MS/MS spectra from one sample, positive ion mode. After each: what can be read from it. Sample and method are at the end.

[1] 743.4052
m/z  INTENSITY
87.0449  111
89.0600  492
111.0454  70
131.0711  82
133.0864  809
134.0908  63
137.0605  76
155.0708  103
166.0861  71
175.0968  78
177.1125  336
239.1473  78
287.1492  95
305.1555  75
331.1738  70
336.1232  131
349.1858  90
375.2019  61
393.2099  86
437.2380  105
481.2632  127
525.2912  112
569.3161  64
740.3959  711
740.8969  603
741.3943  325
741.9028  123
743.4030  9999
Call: By mass alone: 155.0708 C8H11O3+, 133.0864 C6H13O3+, 89.0600 C4H9O2+. No formula scored well. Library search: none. Observed at 2.8 min.

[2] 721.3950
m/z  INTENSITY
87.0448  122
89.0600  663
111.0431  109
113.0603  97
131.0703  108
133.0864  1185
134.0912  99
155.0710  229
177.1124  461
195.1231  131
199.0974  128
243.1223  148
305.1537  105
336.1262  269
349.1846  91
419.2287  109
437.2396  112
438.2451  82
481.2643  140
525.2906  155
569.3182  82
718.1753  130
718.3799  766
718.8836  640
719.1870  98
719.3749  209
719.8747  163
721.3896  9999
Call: By mass alone: 155.0710 C8H11O3+, 133.0864 C6H13O3+, 131.0703 C6H11O3+, 113.0603 C6H9O2+, 89.0600 C4H9O2+. No formula scored well. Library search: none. Observed at 2.8 min.

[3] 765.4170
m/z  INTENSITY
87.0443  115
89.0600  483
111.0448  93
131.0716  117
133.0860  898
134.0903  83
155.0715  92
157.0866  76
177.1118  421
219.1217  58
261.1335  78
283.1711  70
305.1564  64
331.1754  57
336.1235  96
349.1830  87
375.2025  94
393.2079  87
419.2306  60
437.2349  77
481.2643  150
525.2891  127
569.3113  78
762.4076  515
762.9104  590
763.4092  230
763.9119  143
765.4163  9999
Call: By mass alone: 157.0866 C8H13O3+, 133.0860 C6H13O3+, 89.0600 C4H9O2+, 87.0443 C4H7O2+. No formula scored well. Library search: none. Observed at 2.8 min.

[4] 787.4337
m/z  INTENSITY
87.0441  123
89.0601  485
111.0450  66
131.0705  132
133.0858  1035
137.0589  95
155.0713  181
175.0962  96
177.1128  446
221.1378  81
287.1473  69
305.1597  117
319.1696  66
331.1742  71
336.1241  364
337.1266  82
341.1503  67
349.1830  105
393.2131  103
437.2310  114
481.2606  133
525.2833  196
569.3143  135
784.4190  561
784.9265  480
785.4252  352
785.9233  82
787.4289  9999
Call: By mass alone: 133.0858 C6H13O3+, 131.0705 C6H11O3+, 89.0601 C4H9O2+, 87.0441 C4H7O2+. No formula scored well. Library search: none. Observed at 2.8 min.

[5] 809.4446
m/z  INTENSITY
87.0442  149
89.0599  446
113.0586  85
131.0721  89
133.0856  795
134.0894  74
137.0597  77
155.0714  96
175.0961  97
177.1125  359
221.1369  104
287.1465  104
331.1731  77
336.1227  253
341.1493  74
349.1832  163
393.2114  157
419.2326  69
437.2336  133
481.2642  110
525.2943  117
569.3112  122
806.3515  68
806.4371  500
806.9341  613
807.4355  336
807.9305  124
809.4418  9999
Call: By mass alone: 133.0856 C6H13O3+, 89.0599 C4H9O2+, 87.0442 C4H7O2+. No formula scored well. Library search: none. Observed at 2.9 min.

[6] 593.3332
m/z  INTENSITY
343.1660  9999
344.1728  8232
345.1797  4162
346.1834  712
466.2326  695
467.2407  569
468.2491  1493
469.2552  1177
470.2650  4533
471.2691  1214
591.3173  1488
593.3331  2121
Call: C33H45N4O6+; most likely C33H44N4O6 as [M+H]+. No structure assigned. Class: Tetrapyrroles and derivatives. Observed at 2.9 min.
Peak assignments: 343.1660 C19H23N2O4+; 344.1728 C19H24N2O4+•; 468.2491 C26H34N3O5+ (loss of C7H11NO); 470.2650 C26H36N3O5+ (loss of C7H9NO); 593.3331 C33H45N4O6+ (precursor)
Candidates for C33H44N4O6 [M+H]+, with the chance of each: CCC1=C(C)C(=O)NC1CC1=NC(=Cc2[nH]c(CC3NC(=O)C(CC)C3C)c(C)c2CCC(=O)O)C(CCC(=O)O)=C1C (in silico), p=0.12; CCC=C(C)C(Cc1[nH]c(C=C2N=C(CC3NC(=O)C(C)=C3CC)C(C)=C2CCC(=O)O)c(CCC(=O)O)c1C)NC=O, p=0.04; other, p=0.84

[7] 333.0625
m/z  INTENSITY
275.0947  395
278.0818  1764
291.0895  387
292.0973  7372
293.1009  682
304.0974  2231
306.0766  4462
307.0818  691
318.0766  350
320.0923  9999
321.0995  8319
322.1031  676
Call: Best ion formula, uncertain: C12H14N4NaO4S+. A better scan would help confirm this. Much of the strong signal is not assigned to this ion. Observed at 2.9 min.

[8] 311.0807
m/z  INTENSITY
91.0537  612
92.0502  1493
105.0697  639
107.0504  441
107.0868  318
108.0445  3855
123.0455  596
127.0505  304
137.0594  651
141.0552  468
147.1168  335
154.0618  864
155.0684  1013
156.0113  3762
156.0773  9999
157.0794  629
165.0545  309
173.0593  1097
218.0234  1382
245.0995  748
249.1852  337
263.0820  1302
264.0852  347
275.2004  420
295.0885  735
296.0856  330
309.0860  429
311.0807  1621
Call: Likely Sulfadimethoxine, COc1cc(NS(=O)(=O)c2ccc(N)cc2)nc(OC)n1 (C12H14N4O4S, [M+H]+). Observed at 3.0 min.
Peak assignments: 91.0537 C7H7+; 92.0502 C6H6N+ from *c1ccc(N)cc1; 105.0697 C8H9+; 108.0445 C6H6NO+; 137.0594 C8H9O2+ (loss of C4H6N4O2S); 141.0552 C7H9O3+ (loss of C5H6N4OS); 154.0618 C6H8N3O2+ from *Nc1cc(OC)nc(OC)n1; 155.0684 C6H9N3O2+•; 156.0113 C6H6NO2S+ from *S(=O)(=O)c1ccc(N)cc1; 156.0773 C6H10N3O2+ from *Nc1cc(OC)nc(OC)n1; 218.0234 C6H8N3O4S+ from *S(=O)(=O)Nc1cc(OC)nc(OC)n1; 311.0807 C12H15N4O4S+ (precursor)
Candidates for C12H14N4O4S [M+H]+, with the chance of each: Sulfadimethoxine, COc1cc(NS(=O)(=O)c2ccc(N)cc2)nc(OC)n1, p=0.75; sulphamoprine, COc1cc(OC)nc(NS(=O)(=O)c2ccc(N)cc2)n1, p=0.09; Sulfadoxine, COc1ncnc(NS(=O)(=O)c2ccc(N)cc2)c1OC, p=0.05; other, p=0.11

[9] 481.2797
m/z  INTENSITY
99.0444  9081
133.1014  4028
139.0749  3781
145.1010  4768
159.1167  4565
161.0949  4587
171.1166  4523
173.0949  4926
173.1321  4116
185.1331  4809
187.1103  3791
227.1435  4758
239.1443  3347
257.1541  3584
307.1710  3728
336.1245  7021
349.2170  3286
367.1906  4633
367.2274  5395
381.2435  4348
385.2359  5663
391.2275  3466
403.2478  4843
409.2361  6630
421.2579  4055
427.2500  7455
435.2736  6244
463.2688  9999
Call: Best ion formula, uncertain: C26H41O8+. A better scan would help confirm this. Observed at 3.0 min.
Peak assignments: 99.0444 C5H7O2+; 133.1014 C10H13+; 139.0749 C8H11O2+; 145.1010 C11H13+; 159.1167 C12H15+; 171.1166 C13H15+; 173.1321 C13H17+; 185.1331 C14H17+; 227.1435 C16H19O+; 239.1443 C17H19O+; 257.1541 C17H21O2+; 349.2170 C24H29O2+ (loss of C2H12O6); 367.1906 C23H27O4+ (loss of C3H14O4); 367.2274 C24H31O3+ (loss of C2H10O5); 381.2435 C25H33O3+ (loss of CH8O5); 391.2275 C26H31O3+ (loss of H10O5); 403.2478 C24H35O5+ (loss of C2H6O3); 421.2579 C24H37O6+ (loss of C2H4O2); 435.2736 C25H39O6+ (loss of CH2O2); 463.2688 C26H39O7+ (loss of H2O)

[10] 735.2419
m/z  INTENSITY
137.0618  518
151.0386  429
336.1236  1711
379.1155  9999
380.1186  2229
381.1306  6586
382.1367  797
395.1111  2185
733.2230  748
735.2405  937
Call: Best ion formula, uncertain: C40H40NaO12+. Observed at 3.1 min.
Peak assignments: 151.0386 C8H7O3+; 379.1155 C20H20NaO6+; 381.1306 C20H22NaO6+; 395.1111 C20H20NaO7+; 735.2405 C40H40NaO12+ (precursor)

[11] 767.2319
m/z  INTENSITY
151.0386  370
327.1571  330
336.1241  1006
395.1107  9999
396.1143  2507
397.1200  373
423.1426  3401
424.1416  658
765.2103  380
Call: Best ion formula, uncertain: C40H40NaO14+. Observed at 3.1 min.
Peak assignments: 395.1107 C20H20NaO7+; 423.1426 C22H24NaO7+

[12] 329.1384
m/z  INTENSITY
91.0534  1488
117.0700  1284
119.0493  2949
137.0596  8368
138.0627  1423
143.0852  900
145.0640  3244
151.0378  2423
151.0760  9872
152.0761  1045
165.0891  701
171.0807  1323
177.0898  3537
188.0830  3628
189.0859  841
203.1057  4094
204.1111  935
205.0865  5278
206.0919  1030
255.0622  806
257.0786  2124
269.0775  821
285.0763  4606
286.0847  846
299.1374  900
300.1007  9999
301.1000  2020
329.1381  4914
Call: Ion formula C19H21O5+; adduct and structure open. Observed at 3.2 min.
Peak assignments: 91.0534 C7H7+; 117.0700 C9H9+; 119.0493 C8H7O+; 137.0596 C8H9O2+ (loss of C11H12O3); 143.0852 C11H11+ (loss of C8H10O5); 151.0760 C9H11O2+ (loss of C10H10O3); 171.0807 C12H11O+ (loss of C7H10O4); 188.0830 C12H12O2+•; 205.0865 C12H13O3+ (loss of C7H8O2); 285.0763 C16H13O5+ (loss of C3H8); 329.1381 C19H21O5+ (precursor)

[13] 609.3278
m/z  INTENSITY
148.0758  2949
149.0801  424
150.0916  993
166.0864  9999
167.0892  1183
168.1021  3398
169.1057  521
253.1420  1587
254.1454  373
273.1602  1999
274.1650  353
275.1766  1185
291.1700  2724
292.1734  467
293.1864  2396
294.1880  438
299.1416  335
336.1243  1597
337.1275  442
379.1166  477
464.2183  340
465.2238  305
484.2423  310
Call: C33H45N4O7+; most likely C33H44N4O7 as [M+H]+. No structure assigned. Observed at 3.2 min.
Peak assignments: 148.0758 C9H10NO+; 150.0916 C9H12NO+; 166.0864 C9H12NO2+; 168.1021 C9H14NO2+; 253.1420 C12H19N3O3+•; 273.1602 C16H21N2O2+; 275.1766 C16H23N2O2+; 291.1700 C16H23N2O3+; 293.1864 C16H25N2O3+; 336.1243 C20H18NO4+
Candidates for C33H44N4O7 [M+H]+, with the chance of each: CCC1=C(C)C(Cc2[nH]c(Cc3[nH]c(CC4NC(=O)C(C)=C4CCO)c(C)c3CCC(=O)O)c(CCC(=O)O)c2C)NC1=O, p=0.10; other, p=0.90

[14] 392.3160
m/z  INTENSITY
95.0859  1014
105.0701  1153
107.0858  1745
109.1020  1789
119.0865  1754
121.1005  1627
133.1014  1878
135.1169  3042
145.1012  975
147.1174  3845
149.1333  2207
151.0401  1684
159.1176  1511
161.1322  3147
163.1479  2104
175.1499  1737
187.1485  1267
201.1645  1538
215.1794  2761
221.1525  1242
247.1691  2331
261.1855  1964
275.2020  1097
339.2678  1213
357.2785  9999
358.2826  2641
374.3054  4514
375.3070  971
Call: Tentatively CC(CCC(=O)O)C1CCC2C3C(O)CC4CC(N)CCC4(C)C3CCC12C or a related isomer (C24H41NO3, [M+H]+). Observed at 3.3 min.
Peak assignments: 95.0859 C7H11+; 105.0701 C8H9+; 107.0858 C8H11+; 109.1020 C8H13+; 119.0865 C9H11+; 121.1005 C9H13+; 133.1014 C10H13+; 135.1169 C10H15+; 145.1012 C11H13+; 147.1174 C11H15+; 149.1333 C11H17+; 151.0401 C8H7O3+; 159.1176 C12H15+; 161.1322 C12H17+; 163.1479 C12H19+; 187.1485 C14H19+; 201.1645 C15H21+ (loss of C9H21NO3); 215.1794 C16H23+ (loss of C8H19NO3); 247.1691 C16H23O2+ (loss of C8H19NO); 261.1855 C17H25O2+ (loss of C7H17NO); 339.2678 C24H35O+ (loss of 2 H2O + NH3); 357.2785 C24H37O2+ (loss of H2O + NH3); 374.3054 C24H40NO2+ (loss of H2O)
Candidates for C24H41NO3 [M+H]+, with the chance of each: CC(CCC(=O)O)C1CCC2C3C(O)CC4CC(N)CCC4(C)C3CCC12C, p=0.11; CC(CCC(=O)O)C1CCC2C3CCC4CC(N)CCC4(C)C3CC(O)C12C, p=0.08; other, p=0.81

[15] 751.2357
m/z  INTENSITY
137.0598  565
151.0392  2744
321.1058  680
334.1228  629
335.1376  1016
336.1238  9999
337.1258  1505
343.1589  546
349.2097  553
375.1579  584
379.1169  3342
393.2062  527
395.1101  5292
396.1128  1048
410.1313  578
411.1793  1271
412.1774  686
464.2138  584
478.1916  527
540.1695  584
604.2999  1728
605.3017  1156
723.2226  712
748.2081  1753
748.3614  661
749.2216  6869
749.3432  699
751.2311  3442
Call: Candidate ion formulas, none certain: C38H48BrN4O3S2+, score 0.10. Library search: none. Observed at 3.3 min.

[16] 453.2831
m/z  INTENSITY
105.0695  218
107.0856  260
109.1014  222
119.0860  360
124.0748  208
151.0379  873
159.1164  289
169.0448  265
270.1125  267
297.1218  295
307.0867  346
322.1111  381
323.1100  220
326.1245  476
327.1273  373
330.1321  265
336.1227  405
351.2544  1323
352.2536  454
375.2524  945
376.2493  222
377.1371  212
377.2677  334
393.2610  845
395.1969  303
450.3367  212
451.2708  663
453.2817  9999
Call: Best ion formula, uncertain: C23H42NaO7+. Observed at 3.3 min.

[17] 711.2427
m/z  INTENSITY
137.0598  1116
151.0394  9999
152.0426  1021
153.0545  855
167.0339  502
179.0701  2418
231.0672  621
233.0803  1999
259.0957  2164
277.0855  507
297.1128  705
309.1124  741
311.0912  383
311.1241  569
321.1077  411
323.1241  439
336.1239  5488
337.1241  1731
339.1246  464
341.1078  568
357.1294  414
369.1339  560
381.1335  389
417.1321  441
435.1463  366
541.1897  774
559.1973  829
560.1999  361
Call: Best ion formula, uncertain: C40H39O12+. A better scan would help confirm this. Observed at 3.3 min.
Peak assignments: 137.0598 C8H9O2+; 151.0394 C8H7O3+; 153.0545 C8H9O3+; 167.0339 C8H7O4+; 179.0701 C10H11O3+; 233.0803 C13H13O4+; 277.0855 C18H13O3+; 297.1128 C18H17O4+; 309.1124 C19H17O4+; 341.1078 C12H21O11+; 369.1339 C21H21O6+; 559.1973 C32H31O9+ (loss of C8H8O3)

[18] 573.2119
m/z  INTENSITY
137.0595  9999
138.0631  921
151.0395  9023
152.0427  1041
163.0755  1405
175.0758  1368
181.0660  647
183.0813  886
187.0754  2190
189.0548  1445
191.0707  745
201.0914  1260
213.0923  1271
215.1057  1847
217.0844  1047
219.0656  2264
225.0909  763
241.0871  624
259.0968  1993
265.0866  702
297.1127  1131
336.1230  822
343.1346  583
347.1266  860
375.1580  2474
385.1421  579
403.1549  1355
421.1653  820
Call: Best ion formula, uncertain: C33H33O9+. Observed at 3.4 min.
Peak assignments: 137.0595 C8H9O2+; 151.0395 C8H7O3+; 163.0755 C10H11O2+; 175.0758 C11H11O2+; 181.0660 C13H9O+; 183.0813 C13H11O+; 187.0754 C12H11O2+; 189.0548 C11H9O3+; 191.0707 C11H11O3+; 201.0914 C13H13O2+; 213.0923 C14H13O2+; 219.0656 C12H11O4+; 225.0909 C15H13O2+; 241.0871 C15H13O3+; 259.0968 C15H15O4+; 265.0866 C17H13O3+; 297.1127 C18H17O4+; 403.1549 C25H23O5+ (loss of C8H10O4); 421.1653 C25H25O6+ (loss of C8H8O3)

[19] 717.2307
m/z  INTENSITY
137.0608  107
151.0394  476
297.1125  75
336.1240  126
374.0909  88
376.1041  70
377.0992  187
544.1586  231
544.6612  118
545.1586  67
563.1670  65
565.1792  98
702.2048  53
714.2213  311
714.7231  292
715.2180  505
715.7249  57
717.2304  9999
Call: Ion formula C40H38NaO11+; adduct and structure open. Another ion of the same compound would help confirm this. Observed at 3.5 min.
